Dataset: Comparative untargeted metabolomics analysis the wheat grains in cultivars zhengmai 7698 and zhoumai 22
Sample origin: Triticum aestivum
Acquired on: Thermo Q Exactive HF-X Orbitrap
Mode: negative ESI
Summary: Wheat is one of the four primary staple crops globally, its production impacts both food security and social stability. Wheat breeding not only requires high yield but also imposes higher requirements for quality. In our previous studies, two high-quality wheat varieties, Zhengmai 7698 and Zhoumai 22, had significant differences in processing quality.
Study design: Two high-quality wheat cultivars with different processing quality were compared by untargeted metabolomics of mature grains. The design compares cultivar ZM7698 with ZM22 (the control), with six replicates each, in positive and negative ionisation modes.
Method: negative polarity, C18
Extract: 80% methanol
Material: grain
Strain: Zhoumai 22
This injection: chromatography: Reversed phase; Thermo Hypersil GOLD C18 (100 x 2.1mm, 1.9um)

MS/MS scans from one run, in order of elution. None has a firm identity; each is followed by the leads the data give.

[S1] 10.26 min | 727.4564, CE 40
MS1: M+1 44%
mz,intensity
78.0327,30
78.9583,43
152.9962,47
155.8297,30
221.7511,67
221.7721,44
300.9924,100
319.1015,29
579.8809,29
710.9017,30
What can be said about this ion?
Ion formula probably C39H68O10P-.

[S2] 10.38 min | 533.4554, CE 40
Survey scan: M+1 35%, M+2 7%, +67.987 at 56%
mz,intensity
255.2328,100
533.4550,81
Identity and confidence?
Composition C32H62NaO4-; not identified further. Another ion of the same compound would help confirm this.

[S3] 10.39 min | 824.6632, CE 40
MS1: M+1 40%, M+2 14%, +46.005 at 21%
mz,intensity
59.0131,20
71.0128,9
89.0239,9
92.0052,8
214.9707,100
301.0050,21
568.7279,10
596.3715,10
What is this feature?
Ion formula probably C48H90NO9-.

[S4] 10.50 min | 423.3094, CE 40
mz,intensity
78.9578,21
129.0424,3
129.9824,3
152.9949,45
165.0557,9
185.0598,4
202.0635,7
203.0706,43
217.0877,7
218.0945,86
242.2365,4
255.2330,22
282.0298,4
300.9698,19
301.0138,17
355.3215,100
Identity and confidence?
Ion formula probably C23H44NaO5-. Another ion of the same compound would help confirm this. The spectrum may be mixed.

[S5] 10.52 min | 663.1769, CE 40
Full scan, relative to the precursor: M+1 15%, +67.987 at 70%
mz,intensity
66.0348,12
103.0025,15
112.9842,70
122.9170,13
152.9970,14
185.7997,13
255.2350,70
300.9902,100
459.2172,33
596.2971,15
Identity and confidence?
Not annotated.

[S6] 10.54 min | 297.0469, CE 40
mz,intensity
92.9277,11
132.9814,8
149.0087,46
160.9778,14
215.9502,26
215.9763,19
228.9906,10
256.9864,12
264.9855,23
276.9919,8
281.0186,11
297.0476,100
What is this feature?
Likely inorganic or metal-containing ion.

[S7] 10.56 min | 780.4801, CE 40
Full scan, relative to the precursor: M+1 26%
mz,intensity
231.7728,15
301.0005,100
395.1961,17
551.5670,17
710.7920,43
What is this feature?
Ion formula probably C42H71NO10P-. A better scan would help confirm this.

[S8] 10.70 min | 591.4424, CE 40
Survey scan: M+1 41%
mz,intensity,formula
52.9453,1,
64.0461,1,
95.0499,1,
102.0475,1,
105.0332,4,C7H5O-
106.9241,1,
112.9843,10,
114.9897,3,
133.0282,30,C8H5O2-
134.0374,2,
160.0172,2,
175.0414,3,
177.0179,4,C9H5O4-
178.0277,1,
180.9746,2,
182.9787,1,
193.0526,1,
248.9610,3,
250.9678,3,
300.9709,1,
301.0111,2,
316.9510,1,
318.9575,1,
421.0517,1,
576.4177,21,
591.4417,100,precursor
What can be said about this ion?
[M-H]- of C39H60O4; a weak lead is Sitostanyl ferulate, CCC(CCC(C)C1CCC2C3CCC4CC(OC(=O)C=Cc5ccc(O)c(OC)c5)CCC4(C)C3CCC12C)C(C)C or something close to it.
Chance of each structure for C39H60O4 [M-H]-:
0.12 Sitostanyl ferulate, CCC(CCC(C)C1CCC2C3CCC4CC(OC(=O)C=Cc5ccc(O)c(OC)c5)CCC4(C)C3CCC12C)C(C)C
0.88 not listed

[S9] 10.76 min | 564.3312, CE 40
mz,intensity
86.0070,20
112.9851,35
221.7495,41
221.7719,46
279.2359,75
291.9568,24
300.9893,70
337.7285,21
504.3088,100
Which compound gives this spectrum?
Ion formula probably C27H51NO9P-. The spectrum may be mixed.

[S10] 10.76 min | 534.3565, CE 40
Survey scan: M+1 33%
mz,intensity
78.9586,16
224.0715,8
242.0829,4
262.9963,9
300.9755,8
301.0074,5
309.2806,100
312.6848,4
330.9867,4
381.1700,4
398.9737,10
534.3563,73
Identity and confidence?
Ion formula probably C27H53NO7P-. Another ion of the same compound would help confirm this.

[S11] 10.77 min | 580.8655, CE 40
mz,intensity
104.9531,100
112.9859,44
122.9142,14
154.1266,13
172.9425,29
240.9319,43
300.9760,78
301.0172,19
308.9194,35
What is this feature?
Likely inorganic or metal-containing ion. The spectrum may be mixed.

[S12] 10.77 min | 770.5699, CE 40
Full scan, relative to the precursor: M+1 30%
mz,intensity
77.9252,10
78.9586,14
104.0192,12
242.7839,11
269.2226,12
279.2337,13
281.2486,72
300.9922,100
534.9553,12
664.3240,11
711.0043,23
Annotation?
Ion formula probably C43H81NO8P-.

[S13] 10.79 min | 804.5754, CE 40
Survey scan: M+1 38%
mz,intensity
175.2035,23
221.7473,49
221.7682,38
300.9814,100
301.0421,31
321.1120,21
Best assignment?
Ion formula probably C43H83NO10P-. Much of the strong signal is not assigned to this ion.

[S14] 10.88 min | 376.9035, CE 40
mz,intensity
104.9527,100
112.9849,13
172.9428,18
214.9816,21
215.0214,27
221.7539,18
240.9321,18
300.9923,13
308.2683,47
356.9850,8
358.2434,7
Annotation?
Likely inorganic or metal-containing ion. The spectrum may be mixed.

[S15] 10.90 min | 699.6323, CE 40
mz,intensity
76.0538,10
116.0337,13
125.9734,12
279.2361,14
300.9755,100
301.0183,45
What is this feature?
Ion formula probably C42H84NO6-. What was isolated is the M+1 isotope of that ion.

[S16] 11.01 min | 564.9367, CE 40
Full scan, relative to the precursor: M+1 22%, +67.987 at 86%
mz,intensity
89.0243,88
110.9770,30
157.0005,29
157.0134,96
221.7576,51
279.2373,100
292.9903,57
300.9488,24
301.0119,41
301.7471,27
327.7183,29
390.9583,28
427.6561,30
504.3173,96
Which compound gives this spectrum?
Unassigned.
